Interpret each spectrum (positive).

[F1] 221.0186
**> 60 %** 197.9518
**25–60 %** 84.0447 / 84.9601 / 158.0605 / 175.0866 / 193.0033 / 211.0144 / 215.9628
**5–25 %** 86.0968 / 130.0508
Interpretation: Not annotated. Eluted at 20 s.

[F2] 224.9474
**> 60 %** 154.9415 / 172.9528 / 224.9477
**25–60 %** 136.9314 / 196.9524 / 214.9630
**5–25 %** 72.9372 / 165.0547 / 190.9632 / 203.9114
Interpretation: Reads as inorganic or metal-containing ion. Confidence 0.80. Eluted at 27 s.

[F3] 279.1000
**> 60 %** 104.0529 [C4H10NS+] / 104.1071 [C5H14NO+] / 133.0318 [C5H9O2S+ (*C(CCSC)C(=O)O)] / 150.0585 [C5H12NO2S+ (*NC(CCSC)C(=O)O)] / 221.0184
**25–60 %** 84.0444 [C4H6NO+]
**5–25 %** 56.0499 [C3H6N+] / 84.0811 [C5H10N+] / 86.0966 [C5H12N+] / 130.0500 [C5H8NO3+ (*C(=O)CCC(N)C(=O)O)]
Interpretation: gamma-Glutamylmethionine, CSCCC(NC(=O)CCC(N)C(=O)O)C(=O)O; C10H18N2O5S, [M+H]+. No standard was run. Confidence 0.91. Eluted at 30 s.
Candidates for C10H18N2O5S [M+H]+, with the chance of each: gamma-Glutamylmethionine, CSCCC(NC(=O)CCC(N)C(=O)O)C(=O)O: 0.91; something else: 0.09

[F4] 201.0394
**> 60 %** 113.0233 [C5H5O3+ (loss of C3H4O3)]
**25–60 %** 155.0343 [C7H7O4+ (loss of CH2O2)]
**5–25 %** 155.9749 / 177.9562 / 183.0288 [C8H7O5+ (loss of H2O)]
**≤ 5 %** 84.9600 / 129.1021 / 155.0831 / 166.1931
Interpretation: Likely formula C8H8O6 ([M+H]+, ion C8H9O6+). Confidence 0.83. Eluted at 44 s.

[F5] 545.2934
**> 60 %** 72.0812 [C4H10N+] / 115.0504 [C4H7N2O2+] / 187.0711 [C7H11N2O4+] / 214.1188 [C9H16N3O3+] / 244.0930 [C9H14N3O5+]
**25–60 %** 102.0549 [C4H8NO2+] / 132.1022 [C6H14NO2+] / 157.0975 [C7H13N2O2+] / 201.0867 [C8H13N2O4+] / 315.1298 [C12H19N4O6+]
Interpretation: Likely formula C23H40N6O9 ([M+H]+, ion C23H41N6O9+). Confidence 0.85. Eluted at 135 s.

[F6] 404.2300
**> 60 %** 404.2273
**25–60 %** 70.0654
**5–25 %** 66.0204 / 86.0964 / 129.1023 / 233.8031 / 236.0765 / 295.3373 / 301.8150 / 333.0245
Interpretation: Small ions: 129.1023 C6H13N2O+, 86.0964 C5H12N+, 70.0654 C4H8N+. Possible markers: 86.0964 (leucine or isoleucine immonium), 70.0654 (proline immonium). Eluted at 144 s.

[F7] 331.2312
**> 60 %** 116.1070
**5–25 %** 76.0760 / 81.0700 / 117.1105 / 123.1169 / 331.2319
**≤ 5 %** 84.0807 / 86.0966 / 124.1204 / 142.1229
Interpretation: Ion formula probably C17H32NO5+. What was isolated is the M+1 isotope of that ion. Confidence 0.52. Eluted at 154 s.

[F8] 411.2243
**> 60 %** 70.0655 [C4H8N+]
**25–60 %** 169.1334 [C9H17N2O+]
**5–25 %** 72.0811 [C4H10N+] / 110.0714 [C5H8N3+] / 215.1034 [C9H15N2O4+]
**≤ 5 %** 141.8952 / 187.1091 / 196.1612 / 197.1297 / 321.2652
Interpretation: Ion formula probably C19H31N4O6+. Confidence 0.89. Eluted at 180 s.

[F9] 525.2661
**> 60 %** 70.0654 [C4H8N+]
**25–60 %** 72.0812 [C4H10N+] / 84.0809 [C5H10N+] / 169.1340 [C9H17N2O+]
**5–25 %** 84.0445 [C4H6NO+] / 86.0965 [C5H12N+] / 102.0547 [C4H8NO2+] / 129.1022 [C6H13N2O+] / 197.1290 [C10H17N2O2+] / 311.1717 [C14H23N4O4+]
Interpretation: Ion formula probably C23H37N6O8+. Confidence 0.87. Eluted at 180 s.

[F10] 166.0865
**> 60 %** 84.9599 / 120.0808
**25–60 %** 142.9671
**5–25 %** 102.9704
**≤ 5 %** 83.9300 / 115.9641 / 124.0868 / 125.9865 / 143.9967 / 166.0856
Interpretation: Composition C9H12NO2+; not identified further. Some main peaks are unassigned, so the spectrum may be mixed. Eluted at 180 s.

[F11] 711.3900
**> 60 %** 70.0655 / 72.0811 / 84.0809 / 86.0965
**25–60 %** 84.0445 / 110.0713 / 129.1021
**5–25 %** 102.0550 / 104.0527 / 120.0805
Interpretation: Small ions: 129.1021 C6H13N2O+, 120.0805 C8H10N+, 110.0713 C5H8N3+, 102.0550 C4H8NO2+, 86.0965 C5H12N+, 84.0809 C5H10N+, 84.0445 C4H6NO+, 72.0811 C4H10N+, 70.0655 C4H8N+. Possible markers: 120.0805 (phenylalanine immonium), 110.0713 (histidine immonium), 86.0965 (leucine or isoleucine immonium). Eluted at 224 s.

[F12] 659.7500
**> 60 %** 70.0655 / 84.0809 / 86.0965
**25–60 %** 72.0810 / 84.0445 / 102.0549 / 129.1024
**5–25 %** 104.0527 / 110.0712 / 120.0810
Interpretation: Small ions: 129.1024 C6H13N2O+, 120.0810 C8H10N+, 110.0712 C5H8N3+, 102.0549 C4H8NO2+, 86.0965 C5H12N+, 84.0809 C5H10N+, 84.0445 C4H6NO+, 72.0810 C4H10N+, 70.0655 C4H8N+. Possible markers: 120.0810 (phenylalanine immonium), 110.0712 (histidine immonium), 86.0965 (leucine or isoleucine immonium). Eluted at 225 s.

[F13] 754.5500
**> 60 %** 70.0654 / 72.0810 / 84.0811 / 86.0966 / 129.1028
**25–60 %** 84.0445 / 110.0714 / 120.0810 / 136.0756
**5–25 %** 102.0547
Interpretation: Small ions: 136.0756 C8H10NO+, 129.1028 C6H13N2O+, 120.0810 C8H10N+, 110.0714 C5H8N3+, 102.0547 C4H8NO2+, 86.0966 C5H12N+, 84.0811 C5H10N+, 84.0445 C4H6NO+, 72.0810 C4H10N+, 70.0654 C4H8N+. Possible markers: 136.0756 (tyrosine immonium), 120.0810 (phenylalanine immonium), 110.0714 (histidine immonium). Eluted at 260 s.

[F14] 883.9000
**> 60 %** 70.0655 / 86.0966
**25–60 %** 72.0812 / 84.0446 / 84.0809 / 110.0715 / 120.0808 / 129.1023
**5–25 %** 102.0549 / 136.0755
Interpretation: Small ions: 136.0755 C8H10NO+, 129.1023 C6H13N2O+, 120.0808 C8H10N+, 110.0715 C5H8N3+, 102.0549 C4H8NO2+, 86.0966 C5H12N+, 84.0809 C5H10N+, 84.0446 C4H6NO+, 72.0812 C4H10N+, 70.0655 C4H8N+. Possible markers: 120.0808 (phenylalanine immonium), 110.0715 (histidine immonium), 86.0966 (leucine or isoleucine immonium). Eluted at 261 s.

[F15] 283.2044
**> 60 %** 283.2056 [precursor]
**25–60 %** 199.1111 [C14H15O+ (loss of C6H12)]
**5–25 %** 157.1012 [C12H13+] / 171.1161 [C13H15+] / 181.1006 [C14H13+] / 185.0960 [C13H13O+ (loss of C7H14)] / 199.1474 [C15H19+ (loss of C5H8O)] / 209.1329 [C16H17+ (loss of C4H10O)] / 265.1954 [C20H25+ (loss of H2O)]
**≤ 5 %** 213.1280 [C15H17O+ (loss of C5H10)]
Interpretation: Ion formula probably C20H27O+. Confidence 0.87. Eluted at 266 s.

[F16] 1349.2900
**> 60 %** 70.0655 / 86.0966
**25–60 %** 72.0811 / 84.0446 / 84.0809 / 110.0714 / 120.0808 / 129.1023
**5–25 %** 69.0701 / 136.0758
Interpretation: Small ions: 136.0758 C8H10NO+, 129.1023 C6H13N2O+, 120.0808 C8H10N+, 110.0714 C5H8N3+, 86.0966 C5H12N+, 84.0809 C5H10N+, 84.0446 C4H6NO+, 72.0811 C4H10N+, 70.0655 C4H8N+, 69.0701 C5H9+. Possible markers: 120.0808 (phenylalanine immonium), 110.0714 (histidine immonium), 86.0966 (leucine or isoleucine immonium). Eluted at 274 s.

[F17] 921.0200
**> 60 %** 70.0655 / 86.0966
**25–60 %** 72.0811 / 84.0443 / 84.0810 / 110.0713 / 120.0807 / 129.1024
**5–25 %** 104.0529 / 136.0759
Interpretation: Small ions: 136.0759 C8H10NO+, 129.1024 C6H13N2O+, 120.0807 C8H10N+, 110.0713 C5H8N3+, 86.0966 C5H12N+, 84.0810 C5H10N+, 84.0443 C4H6NO+, 72.0811 C4H10N+, 70.0655 C4H8N+. Possible markers: 136.0759 (tyrosine immonium), 120.0807 (phenylalanine immonium), 110.0713 (histidine immonium). Eluted at 289 s.

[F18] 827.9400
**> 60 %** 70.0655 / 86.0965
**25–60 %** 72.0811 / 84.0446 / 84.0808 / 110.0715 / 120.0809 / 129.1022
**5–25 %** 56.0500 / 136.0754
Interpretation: Small ions: 129.1022 C6H13N2O+, 120.0809 C8H10N+, 110.0715 C5H8N3+, 86.0965 C5H12N+, 84.0808 C5H10N+, 84.0446 C4H6NO+, 72.0811 C4H10N+, 70.0655 C4H8N+, 56.0500 C3H6N+. Possible markers: 120.0809 (phenylalanine immonium), 110.0715 (histidine immonium), 86.0965 (leucine or isoleucine immonium). Eluted at 294 s.

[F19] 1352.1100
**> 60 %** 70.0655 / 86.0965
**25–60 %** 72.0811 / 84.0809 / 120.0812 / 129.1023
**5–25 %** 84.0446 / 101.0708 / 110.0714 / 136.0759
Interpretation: Small ions: 136.0759 C8H10NO+, 129.1023 C6H13N2O+, 120.0812 C8H10N+, 110.0714 C5H8N3+, 101.0708 C4H9N2O+, 86.0965 C5H12N+, 84.0809 C5H10N+, 84.0446 C4H6NO+, 72.0811 C4H10N+, 70.0655 C4H8N+. Possible markers: 136.0759 (tyrosine immonium), 120.0812 (phenylalanine immonium), 110.0714 (histidine immonium). Eluted at 296 s.

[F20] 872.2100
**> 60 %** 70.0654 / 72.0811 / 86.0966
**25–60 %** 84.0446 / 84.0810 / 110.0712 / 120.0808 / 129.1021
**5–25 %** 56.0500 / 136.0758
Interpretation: Small ions: 136.0758 C8H10NO+, 120.0808 C8H10N+, 110.0712 C5H8N3+, 86.0966 C5H12N+, 84.0810 C5H10N+, 84.0446 C4H6NO+, 72.0811 C4H10N+, 70.0654 C4H8N+, 56.0500 C3H6N+. Possible markers: 136.0758 (tyrosine immonium), 120.0808 (phenylalanine immonium), 110.0712 (histidine immonium). Eluted at 297 s.

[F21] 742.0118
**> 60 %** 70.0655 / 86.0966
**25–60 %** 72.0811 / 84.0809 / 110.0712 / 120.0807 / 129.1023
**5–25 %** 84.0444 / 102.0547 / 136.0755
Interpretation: Small ions: 129.1023 C6H13N2O+, 120.0807 C8H10N+, 110.0712 C5H8N3+, 102.0547 C4H8NO2+, 86.0966 C5H12N+, 84.0809 C5H10N+, 84.0444 C4H6NO+, 72.0811 C4H10N+, 70.0655 C4H8N+. Possible markers: 120.0807 (phenylalanine immonium), 110.0712 (histidine immonium), 86.0966 (leucine or isoleucine immonium). Eluted at 309 s.

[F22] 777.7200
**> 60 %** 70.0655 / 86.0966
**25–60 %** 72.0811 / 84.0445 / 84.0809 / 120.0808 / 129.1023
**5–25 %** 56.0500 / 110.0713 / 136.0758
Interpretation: Small ions: 136.0758 C8H10NO+, 129.1023 C6H13N2O+, 120.0808 C8H10N+, 110.0713 C5H8N3+, 86.0966 C5H12N+, 84.0809 C5H10N+, 84.0445 C4H6NO+, 72.0811 C4H10N+, 70.0655 C4H8N+, 56.0500 C3H6N+. Possible markers: 120.0808 (phenylalanine immonium), 110.0713 (histidine immonium), 86.0966 (leucine or isoleucine immonium). Eluted at 319 s.

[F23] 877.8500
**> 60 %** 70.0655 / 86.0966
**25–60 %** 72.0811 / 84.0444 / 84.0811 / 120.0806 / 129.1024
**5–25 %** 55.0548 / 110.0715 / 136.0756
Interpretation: Small ions: 136.0756 C8H10NO+, 129.1024 C6H13N2O+, 120.0806 C8H10N+, 110.0715 C5H8N3+, 86.0966 C5H12N+, 84.0811 C5H10N+, 84.0444 C4H6NO+, 72.0811 C4H10N+, 70.0655 C4H8N+, 55.0548 C4H7+. Possible markers: 136.0756 (tyrosine immonium), 120.0806 (phenylalanine immonium), 110.0715 (histidine immonium). Eluted at 332 s.

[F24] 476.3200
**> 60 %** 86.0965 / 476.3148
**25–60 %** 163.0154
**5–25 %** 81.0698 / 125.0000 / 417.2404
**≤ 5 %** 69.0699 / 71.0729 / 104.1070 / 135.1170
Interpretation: Small ions: 86.0965 C5H12N+, 81.0698 C6H9+. Possible markers: 86.0965 (leucine or isoleucine immonium). Eluted at 348 s.

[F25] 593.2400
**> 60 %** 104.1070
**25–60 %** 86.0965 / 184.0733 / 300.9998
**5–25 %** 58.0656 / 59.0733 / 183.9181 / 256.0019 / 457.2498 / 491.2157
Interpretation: Small ions: 104.1070 C5H14NO+, 86.0965 C5H12N+, 58.0656 C3H8N+. Possible markers: 104.1070 (choline). Eluted at 349 s.

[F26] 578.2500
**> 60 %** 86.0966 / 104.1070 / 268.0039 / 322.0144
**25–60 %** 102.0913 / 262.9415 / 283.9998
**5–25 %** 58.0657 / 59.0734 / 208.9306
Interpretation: Small ions: 104.1070 C5H14NO+, 102.0913 C5H12NO+, 86.0966 C5H12N+, 58.0657 C3H8N+. Possible markers: 104.1070 (choline). Eluted at 374 s.

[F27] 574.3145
**> 60 %** 88.0395 [C3H6NO2+] / 106.0500 [C3H8NO3+] / 389.3061 [C25H41O3+]
**25–60 %** 81.0701 [C6H9+] / 93.0700 [C7H9+] / 98.9843 [H4O4P+] / 105.0700 [C8H9+] / 173.0211 [C3H10O6P+]
**5–25 %** 60.0450 [C2H6NO+] / 67.0546 [C5H7+]
Interpretation: Tentatively the lipid LPS 22:4 (C28H48NO9P, [M+H]+). Confidence 0.67. Eluted at 417 s.

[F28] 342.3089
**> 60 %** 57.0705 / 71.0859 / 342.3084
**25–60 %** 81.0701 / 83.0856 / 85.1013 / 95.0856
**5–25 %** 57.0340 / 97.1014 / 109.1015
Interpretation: Ion formula probably C21H41O3+. What was isolated is the M+1 isotope of that ion. Confidence 0.88. Eluted at 430 s.

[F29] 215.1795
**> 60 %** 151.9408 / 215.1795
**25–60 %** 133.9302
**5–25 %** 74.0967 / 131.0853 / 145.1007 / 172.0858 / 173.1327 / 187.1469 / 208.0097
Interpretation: Composition C16H23+; not identified further. A better scan would help confirm this. Eluted at 464 s.

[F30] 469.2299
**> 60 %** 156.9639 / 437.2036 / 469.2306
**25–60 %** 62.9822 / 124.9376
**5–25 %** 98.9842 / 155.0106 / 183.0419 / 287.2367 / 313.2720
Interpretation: Losses from the precursor: CH4O to 437.2036. Eluted at 472 s.

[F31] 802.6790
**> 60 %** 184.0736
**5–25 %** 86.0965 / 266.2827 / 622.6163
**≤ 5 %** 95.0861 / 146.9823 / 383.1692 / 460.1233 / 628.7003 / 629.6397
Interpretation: Losses from the precursor: C6H12O6 to 622.6163. Small ions: 86.0965 C5H12N+. Eluted at 546 s.

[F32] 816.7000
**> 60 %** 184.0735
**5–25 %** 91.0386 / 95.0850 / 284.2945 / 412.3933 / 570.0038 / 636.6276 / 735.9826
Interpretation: Small ions: 95.0850 C7H11+, 91.0386 C3H7O3+. Eluted at 575 s.

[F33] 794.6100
**> 60 %** 184.0733 [C5H15NO4P+] / 264.2680 [C18H34N+]
**5–25 %** 86.0967 [C5H12N+] / 579.9947 / 718.3214
**≤ 5 %** 109.8705 / 152.1072 [C9H14NO+] / 266.2744 / 382.4111 / 736.0714
Interpretation: Likely formula C46H84NO7P ([M+H]+, ion C46H85NO7P+). Likely class: Glycerophospholipids. Confidence 0.79. Eluted at 577 s.

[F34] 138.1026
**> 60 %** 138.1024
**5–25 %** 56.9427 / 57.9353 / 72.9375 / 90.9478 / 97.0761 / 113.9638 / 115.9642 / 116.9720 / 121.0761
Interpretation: Composition C7H12N3+; not identified further. Eluted at 709 s.

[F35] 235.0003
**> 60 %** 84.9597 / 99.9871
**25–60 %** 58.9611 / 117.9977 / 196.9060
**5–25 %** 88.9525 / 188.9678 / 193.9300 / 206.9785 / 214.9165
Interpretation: Reads as inorganic or metal-containing ion. Confidence 0.80. Eluted at 715 s.

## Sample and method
Sample origin: Mus musculus
Instrument: Q Exactive
Preparation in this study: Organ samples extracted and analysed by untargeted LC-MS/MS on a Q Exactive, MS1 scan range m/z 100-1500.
Sample metadata: sex: female
Title: ABX 3D Mouse Plates 22-28
Keywords: 3DMouse
